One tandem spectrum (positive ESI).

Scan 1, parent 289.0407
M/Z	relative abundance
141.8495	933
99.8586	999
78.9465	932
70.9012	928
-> Reads as inorganic or metal-containing ion. Estimated probability 0.65. tR 502 s. CE 50.

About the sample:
Sample origin: Homo sapiens (uninfected)
MS platform: Thermo Orbitrap Exploris 240
Dose: 41 µM
Material: red blood cells
Health: uninfected
Time: 8 h
Run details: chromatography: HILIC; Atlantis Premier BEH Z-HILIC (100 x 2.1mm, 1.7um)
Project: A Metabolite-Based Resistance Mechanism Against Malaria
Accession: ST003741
